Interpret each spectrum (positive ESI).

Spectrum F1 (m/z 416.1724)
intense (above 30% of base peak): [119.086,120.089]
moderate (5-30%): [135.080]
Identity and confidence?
Fragments with one fitting formula: 119.086 C9H11+. Retention 0.6 min.

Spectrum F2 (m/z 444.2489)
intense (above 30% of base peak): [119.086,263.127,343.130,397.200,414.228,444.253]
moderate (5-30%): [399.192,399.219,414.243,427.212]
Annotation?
Mass differences fit C2H7N to 399.192. Fragments with one fitting formula: 119.086 C9H11+. Retention 1.0 min.

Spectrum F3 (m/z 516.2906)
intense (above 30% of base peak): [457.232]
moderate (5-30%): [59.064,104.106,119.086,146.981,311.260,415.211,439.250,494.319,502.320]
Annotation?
Fragments with one fitting formula: 119.086 C9H11+, 104.106 C5H14NO+. Formula candidates: C24H42N3O9+ (75% of fragment height). Retention 1.1 min.

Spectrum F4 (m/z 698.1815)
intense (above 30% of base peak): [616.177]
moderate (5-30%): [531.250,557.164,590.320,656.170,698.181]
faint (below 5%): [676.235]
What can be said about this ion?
Mass differences fit C2H2O to 656.170, C2H8NO4P to 557.164. Formula candidates: C23H42NO19P2+ (81% of fragment height). Retention 1.2 min.

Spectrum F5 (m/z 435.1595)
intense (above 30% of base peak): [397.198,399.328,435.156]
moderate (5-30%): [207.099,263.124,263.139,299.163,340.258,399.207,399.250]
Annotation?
Best ion formula, uncertain: C22H28O7P+. May be an in-source fragment. Much of the strong signal is not assigned to this ion. Retention 1.2 min.

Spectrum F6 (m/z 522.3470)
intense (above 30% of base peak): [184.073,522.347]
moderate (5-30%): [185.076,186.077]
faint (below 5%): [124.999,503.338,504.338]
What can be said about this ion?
No confident match or formula. Retention 1.2 min.

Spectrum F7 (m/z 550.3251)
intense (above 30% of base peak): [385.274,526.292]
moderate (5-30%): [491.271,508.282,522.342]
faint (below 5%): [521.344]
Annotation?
Best ion formula, uncertain: C30H49NO6P+. This ion alone may not settle the call. Much of the strong signal is not assigned to this ion. Retention 1.2 min.

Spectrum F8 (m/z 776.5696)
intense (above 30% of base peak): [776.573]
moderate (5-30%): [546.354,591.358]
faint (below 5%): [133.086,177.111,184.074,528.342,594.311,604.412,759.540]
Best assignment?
Best ion formula, uncertain: C38H82NO14+. A better scan would help confirm this. Retention 1.5 min.

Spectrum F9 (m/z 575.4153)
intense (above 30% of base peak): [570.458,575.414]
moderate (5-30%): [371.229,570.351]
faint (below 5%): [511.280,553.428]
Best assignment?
Ion formula C29H60NaO9+; adduct and structure open. This ion alone may not settle the call. Retention 1.9 min.

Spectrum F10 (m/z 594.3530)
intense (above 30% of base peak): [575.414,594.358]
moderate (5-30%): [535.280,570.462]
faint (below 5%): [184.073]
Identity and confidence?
Mass differences fit C3H9N to 535.280. Ion formula C30H54NNaO7P+; adduct and structure open. This ion alone may not settle the call. Much of the strong signal is not assigned to this ion. Retention 1.9 min.

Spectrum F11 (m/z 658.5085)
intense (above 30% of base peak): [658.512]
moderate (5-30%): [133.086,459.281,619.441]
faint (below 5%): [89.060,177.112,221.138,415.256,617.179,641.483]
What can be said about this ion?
Mass differences fit NH3 to 641.483. Fragments: 459.281 C20H43O11+, 177.112 C8H17O4+, 133.086 C6H13O3+. Ion C33H72NO11+, likely [M+NH4]+ of C33H68O11; structure open. Confidence 0.89. Retention 2.0 min.
Possible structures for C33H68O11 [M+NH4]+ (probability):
CCCCCCCCCCCC(C)OCCOCCOCCOCCOCCOCCOCCOCCOCCOCCO, p=27%
C13-Alcohol-10-ethoxylate, CCCCCCCCCCCCCOCCOCCOCCOCCOCCOCCOCCOCCOCCOCCO, p=10%
other, p=63%

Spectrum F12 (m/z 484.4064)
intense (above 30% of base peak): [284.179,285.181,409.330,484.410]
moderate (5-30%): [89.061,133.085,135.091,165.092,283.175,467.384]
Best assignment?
Fragments with one fitting formula: 89.061 C4H9O2+. Commonly read as 89.061 (polyethylene glycol unit), though other structures fit. Retention 2.0 min.

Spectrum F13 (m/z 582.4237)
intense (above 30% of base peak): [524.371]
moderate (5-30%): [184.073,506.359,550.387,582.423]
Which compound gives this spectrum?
No confident match or formula. Retention 2.5 min.

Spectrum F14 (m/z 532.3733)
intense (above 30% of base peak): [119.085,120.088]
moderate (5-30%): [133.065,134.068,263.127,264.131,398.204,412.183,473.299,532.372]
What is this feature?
Mass differences fit C3H9N to 473.299. Best ion formula, uncertain: C26H56NNaO6P+. This ion alone may not settle the call. Confidence 0.74. Retention 2.9 min.

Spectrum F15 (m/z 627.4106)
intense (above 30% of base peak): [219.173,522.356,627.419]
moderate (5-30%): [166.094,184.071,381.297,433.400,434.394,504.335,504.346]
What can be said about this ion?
Formula candidates: C35H55N4O6+ (89% of fragment height). Retention 3.1 min.

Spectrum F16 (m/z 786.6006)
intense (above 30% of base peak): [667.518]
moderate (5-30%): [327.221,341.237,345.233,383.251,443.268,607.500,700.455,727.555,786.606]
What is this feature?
Best ion formula, uncertain: C44H85NO8P+. Confidence 0.58. Retention 3.2 min.

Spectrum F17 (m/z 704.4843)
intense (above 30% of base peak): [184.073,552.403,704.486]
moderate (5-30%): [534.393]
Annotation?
Fragment formulas: 534.393 C28H57NO6P+, 184.073 C5H15NO4P+. A weak lead: PS 31:0, C37H72NO10P, [M+H-H2O]+. Confidence 0.61. Retention 3.4 min.

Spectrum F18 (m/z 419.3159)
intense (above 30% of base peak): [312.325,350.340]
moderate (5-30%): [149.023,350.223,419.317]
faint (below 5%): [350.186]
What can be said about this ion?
Ion formula C26H43O4+; adduct and structure open. A better scan would help confirm this. Much of the strong signal is not assigned to this ion. Retention 4.5 min.

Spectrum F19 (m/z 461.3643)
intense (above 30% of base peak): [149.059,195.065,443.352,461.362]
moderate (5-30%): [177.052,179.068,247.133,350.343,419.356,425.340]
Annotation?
Mass differences fit H2O to 443.352, 2 H2O to 425.340. Peaks explained: 443.352 C29H47O3+, 195.065 C10H11O4+. Ion C29H49O4+, likely [M+H]+ of C29H48O4; structure open. Confidence 0.80. Retention 4.5 min.
Possible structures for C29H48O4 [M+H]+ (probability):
Cc1c(C)c2c(c(C(=O)O)c1O)CCC(C)(CCCC(C)CCCC(C)CCCC(C)C)O2, p=17%
Cc1c(O)c(C)c(C(=O)O)c2c1CCC(C)(CCCC(C)CCCC(C)CCCC(C)C)O2, p=13%
Cc1c(O)c(C(=O)O)c(C)c2c1CCC(C)(CCCC(C)CCCC(C)CCCC(C)C)O2 (in silico), p=3%
other, p=67%

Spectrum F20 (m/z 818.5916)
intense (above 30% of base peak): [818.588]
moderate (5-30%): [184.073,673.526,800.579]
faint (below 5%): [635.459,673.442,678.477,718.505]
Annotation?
Mass differences fit H2O to 800.579. Best ion formula, uncertain: C44H85NO10P+. Class: Glycerophospholipids. A better scan would help confirm this. Confidence 0.73. Retention 4.5 min.

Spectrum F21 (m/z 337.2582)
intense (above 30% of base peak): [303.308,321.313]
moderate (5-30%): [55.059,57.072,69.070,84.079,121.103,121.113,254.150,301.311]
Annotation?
Fragments with one fitting formula: 84.079 C5H10N+, 69.070 C5H9+. Retention 4.6 min.

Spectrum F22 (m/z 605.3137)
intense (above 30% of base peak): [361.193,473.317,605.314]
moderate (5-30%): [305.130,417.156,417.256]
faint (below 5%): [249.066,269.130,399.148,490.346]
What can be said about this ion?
Best ion formula, uncertain: C33H51O6P2+. A better scan would help confirm this. Confidence 0.73. Retention 4.7 min.
Possible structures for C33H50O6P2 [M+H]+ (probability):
Bis (2,4-di-tert-butylphenyl) pentaerythritol diphosphite, CC(C)(C)c1ccc(OP2OCC3(CO2)COP(Oc2ccc(C(C)(C)C)cc2C(C)(C)C)OC3)c(C(C)(C)C)c1, p=22%
CC(C)(C)c1cccc(C(C)(C)C)c1OP1OCC2(CO1)COP(Oc1c(C(C)(C)C)cccc1C(C)(C)C)OC2, p=7%
CC(C)Cc1ccc(OP2OCC3(COP(Oc4ccc(C(C)(C)C)cc4CC(C)C)OC3)CO2)c(C(C)(C)C)c1, p=5%
other, p=66%

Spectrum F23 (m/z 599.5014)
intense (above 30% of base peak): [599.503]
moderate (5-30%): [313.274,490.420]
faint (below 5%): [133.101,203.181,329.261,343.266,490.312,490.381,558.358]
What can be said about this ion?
Fragments with one fitting formula: 133.101 C10H13+. Retention 5.3 min.

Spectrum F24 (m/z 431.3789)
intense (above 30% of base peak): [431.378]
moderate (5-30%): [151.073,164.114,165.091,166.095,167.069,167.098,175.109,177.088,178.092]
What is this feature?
Not annotated. Retention 5.5 min.

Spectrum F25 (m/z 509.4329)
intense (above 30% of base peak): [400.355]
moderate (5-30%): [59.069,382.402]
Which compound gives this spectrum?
Formula candidates: C30H57N2O4+ (70% of fragment height). Retention 5.6 min.

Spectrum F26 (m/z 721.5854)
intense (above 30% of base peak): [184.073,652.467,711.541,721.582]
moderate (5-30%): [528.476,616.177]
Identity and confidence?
Best ion formula, uncertain: C39H82N2O7P+. A better scan would help confirm this. Retention 5.6 min.

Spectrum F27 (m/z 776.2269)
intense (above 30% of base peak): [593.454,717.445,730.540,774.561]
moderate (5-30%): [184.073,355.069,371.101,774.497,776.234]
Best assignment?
Reads as siloxane background ion. A better scan would help confirm this. Confidence 0.93. Retention 5.6 min.

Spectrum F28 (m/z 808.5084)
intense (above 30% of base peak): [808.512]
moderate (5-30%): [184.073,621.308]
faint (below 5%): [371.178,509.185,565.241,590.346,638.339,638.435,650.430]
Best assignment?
Fragment formulas: 638.435 C32H65NO9P+, 590.346 C29H53NO9P+, 184.073 C5H15NO4P+. Ion C44H75NO10P+, likely [M+H]+ of C44H74NO10P; structure open. Class: Glycerophospholipids. Confidence 0.71. Retention 5.7 min.

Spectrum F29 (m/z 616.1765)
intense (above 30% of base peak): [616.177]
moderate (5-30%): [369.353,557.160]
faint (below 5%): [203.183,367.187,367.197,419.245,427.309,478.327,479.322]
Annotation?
Reads as siloxane background ion. A better scan would help confirm this. Confidence 0.93. Retention 6.1 min.

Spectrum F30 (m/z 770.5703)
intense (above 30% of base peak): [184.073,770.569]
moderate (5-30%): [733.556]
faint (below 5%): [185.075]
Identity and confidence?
Ion C43H81NO8P+, likely [M+H]+ of C43H80NO8P; structure open. Class: Glycerophospholipids. Confidence 0.89. Retention 6.1 min.

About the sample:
Species: Mus musculus
Material: plasma
Treatment: maternal Western diet plus BPA
Time: 10 months
Title: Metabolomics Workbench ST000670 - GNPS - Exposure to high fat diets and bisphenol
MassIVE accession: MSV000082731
